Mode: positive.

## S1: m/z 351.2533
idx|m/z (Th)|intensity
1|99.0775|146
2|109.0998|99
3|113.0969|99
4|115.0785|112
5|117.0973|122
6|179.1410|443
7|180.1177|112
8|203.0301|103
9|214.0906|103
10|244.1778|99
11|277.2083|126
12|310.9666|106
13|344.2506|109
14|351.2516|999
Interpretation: Tentative composition C21H35O4+. Retention 6.8 min.

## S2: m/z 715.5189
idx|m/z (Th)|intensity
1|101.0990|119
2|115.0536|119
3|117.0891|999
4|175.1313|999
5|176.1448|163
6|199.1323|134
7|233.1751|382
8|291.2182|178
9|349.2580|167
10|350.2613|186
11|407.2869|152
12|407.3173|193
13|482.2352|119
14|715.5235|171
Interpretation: Tentative composition C36H75O13+. Estimated probability 0.82. Retention 6.8 min.
Annotated peaks: m/z 715.5235 precursor | m/z 349.2580 C18H37O6+ | m/z 291.2182 C15H31O5+ | m/z 233.1751 C12H25O4+ | m/z 199.1323 C11H19O3+ | m/z 175.1313 C9H19O3+ | m/z 115.0536 C9H7+

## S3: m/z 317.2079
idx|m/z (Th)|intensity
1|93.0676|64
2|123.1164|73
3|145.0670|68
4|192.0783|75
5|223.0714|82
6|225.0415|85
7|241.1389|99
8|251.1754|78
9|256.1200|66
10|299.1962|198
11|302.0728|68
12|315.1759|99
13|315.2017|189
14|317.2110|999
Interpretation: Mass differences fit H2O to 299.1962. By mass alone: 123.1164 C9H15+. Retention 6.8 min.

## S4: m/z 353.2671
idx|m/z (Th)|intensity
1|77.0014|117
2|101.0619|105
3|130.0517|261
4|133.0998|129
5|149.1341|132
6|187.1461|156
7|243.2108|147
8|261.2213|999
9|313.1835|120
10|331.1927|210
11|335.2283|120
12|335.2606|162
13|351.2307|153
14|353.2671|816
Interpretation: Tentative composition C21H37O4+. Estimated probability 0.86. Retention 6.9 min.
Annotated peaks: m/z 353.2671 precursor | m/z 261.2213 C18H29O+ (loss of C3H8O3) | m/z 243.2108 C18H27+ (loss of C3H10O4) | m/z 187.1461 C14H19+ (loss of C7H18O4) | m/z 133.0998 C10H13+

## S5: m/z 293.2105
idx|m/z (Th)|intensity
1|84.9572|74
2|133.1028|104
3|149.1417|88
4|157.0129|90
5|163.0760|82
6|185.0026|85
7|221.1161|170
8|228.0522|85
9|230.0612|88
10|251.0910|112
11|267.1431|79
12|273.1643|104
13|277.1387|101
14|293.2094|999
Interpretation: Tentative composition C18H29O3+. This ion alone may not settle the call. Retention 6.9 min.

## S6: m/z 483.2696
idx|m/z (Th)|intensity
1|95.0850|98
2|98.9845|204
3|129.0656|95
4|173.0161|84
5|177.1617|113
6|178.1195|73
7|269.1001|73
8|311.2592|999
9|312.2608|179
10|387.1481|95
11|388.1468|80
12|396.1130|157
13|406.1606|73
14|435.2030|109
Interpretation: Ion C22H44O9P+, likely [M+H]+ of C22H43O9P; structure open. This scan alone may not settle the call. Estimated probability 0.86. Retention 7.1 min.
Annotated peaks: m/z 311.2592 C19H35O3+ (loss of C3H9O6P) | m/z 98.9845 H4O4P+ | m/z 95.0850 C7H11+

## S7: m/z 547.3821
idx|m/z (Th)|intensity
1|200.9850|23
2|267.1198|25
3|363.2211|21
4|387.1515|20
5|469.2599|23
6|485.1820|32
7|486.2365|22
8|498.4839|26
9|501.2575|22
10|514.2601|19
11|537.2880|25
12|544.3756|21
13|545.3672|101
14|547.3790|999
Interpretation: Tentative composition C27H56NaO9+. This ion alone may not settle the call. Retention 7.1 min.

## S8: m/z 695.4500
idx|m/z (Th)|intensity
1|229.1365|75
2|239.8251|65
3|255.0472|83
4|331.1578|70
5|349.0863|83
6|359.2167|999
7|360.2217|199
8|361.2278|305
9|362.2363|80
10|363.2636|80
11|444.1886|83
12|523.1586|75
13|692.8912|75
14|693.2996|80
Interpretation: Tentative composition C40H64NaO8+. This scan alone may not settle the call. Estimated probability 0.77. Retention 7.2 min.
Annotated peaks: m/z 363.2636 C24H36NaO+ | m/z 359.2167 C20H32NaO4+

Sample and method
Source: Citrus sinensis
Mass spectrometer: maXis 4G
Strain: Valencia orange
Material: leaf
Extract: ethanol
Dataset: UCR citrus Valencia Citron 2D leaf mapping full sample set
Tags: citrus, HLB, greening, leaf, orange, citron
